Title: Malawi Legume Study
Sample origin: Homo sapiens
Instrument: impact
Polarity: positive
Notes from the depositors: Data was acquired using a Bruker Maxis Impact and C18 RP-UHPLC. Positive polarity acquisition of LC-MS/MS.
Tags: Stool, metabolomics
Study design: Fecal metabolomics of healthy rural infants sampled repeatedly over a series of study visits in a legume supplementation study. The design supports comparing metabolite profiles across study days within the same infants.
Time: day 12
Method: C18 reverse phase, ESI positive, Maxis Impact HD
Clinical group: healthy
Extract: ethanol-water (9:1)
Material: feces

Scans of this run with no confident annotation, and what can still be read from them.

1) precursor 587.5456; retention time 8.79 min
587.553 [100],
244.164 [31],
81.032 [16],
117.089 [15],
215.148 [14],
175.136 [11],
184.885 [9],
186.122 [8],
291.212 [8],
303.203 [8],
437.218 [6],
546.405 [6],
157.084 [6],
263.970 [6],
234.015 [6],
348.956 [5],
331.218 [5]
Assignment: Best ion formula, uncertain: C36H72N2NaO2+. Another ion of the same compound would help confirm this.

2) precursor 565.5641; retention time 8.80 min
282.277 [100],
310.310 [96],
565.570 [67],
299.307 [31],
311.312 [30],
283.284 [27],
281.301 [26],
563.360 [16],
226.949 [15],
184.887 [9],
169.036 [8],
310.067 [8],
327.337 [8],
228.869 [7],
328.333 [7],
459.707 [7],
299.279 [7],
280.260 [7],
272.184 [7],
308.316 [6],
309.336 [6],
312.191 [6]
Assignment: [M+H]+ of C36H72N2O2; probably N-[2-(hexadecanoylamino)ethyl]octadecanamide, CCCCCCCCCCCCCCCCCC(=O)NCCNC(=O)CCCCCCCCCCCCCCC or a near isomer. Class: Fatty Acyls. A better scan would help confirm this.
Ranked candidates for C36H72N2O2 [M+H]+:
0.74 N-[2-(hexadecanoylamino)ethyl]octadecanamide, CCCCCCCCCCCCCCCCCC(=O)NCCNC(=O)CCCCCCCCCCCCCCC
0.26 something else
Assigned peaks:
282.277 C18H36NO+
299.307 C18H39N2O+
310.310 C20H40NO+
327.337 C20H43N2O+
565.570 C36H73N2O2+ (precursor)

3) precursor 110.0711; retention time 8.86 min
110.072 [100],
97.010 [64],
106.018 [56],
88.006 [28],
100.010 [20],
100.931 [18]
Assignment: Best ion formula, uncertain: C5H8N3+. A better scan would help confirm this.

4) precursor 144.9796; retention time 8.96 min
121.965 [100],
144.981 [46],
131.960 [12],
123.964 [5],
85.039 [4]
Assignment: Likely inorganic or metal-containing ion. A better scan would help confirm this.

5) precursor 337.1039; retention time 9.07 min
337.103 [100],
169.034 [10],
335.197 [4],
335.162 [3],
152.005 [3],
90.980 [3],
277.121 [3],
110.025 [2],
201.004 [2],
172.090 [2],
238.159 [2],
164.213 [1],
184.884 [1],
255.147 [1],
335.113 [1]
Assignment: Best ion formula, uncertain: C18H18NaO5+. A better scan would help confirm this.

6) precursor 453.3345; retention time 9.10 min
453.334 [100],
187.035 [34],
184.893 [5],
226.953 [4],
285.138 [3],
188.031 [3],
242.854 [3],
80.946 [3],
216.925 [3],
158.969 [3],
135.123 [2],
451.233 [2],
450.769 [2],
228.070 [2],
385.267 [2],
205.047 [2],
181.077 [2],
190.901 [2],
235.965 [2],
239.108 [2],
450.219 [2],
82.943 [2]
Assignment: Best ion formula, uncertain: C30H45O3+. A better scan would help confirm this.

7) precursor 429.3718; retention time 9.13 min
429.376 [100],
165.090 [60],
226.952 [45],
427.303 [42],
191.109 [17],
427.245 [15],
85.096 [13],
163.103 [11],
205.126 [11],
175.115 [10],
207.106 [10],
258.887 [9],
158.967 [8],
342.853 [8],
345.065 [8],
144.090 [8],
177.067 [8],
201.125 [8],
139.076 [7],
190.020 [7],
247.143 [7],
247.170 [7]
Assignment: Best ion formula, uncertain: C29H49O2+.

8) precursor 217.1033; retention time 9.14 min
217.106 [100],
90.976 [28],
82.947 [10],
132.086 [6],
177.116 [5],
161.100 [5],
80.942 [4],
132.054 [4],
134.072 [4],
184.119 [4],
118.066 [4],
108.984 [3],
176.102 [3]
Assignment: Likely inorganic or metal-containing ion. A better scan would help confirm this.
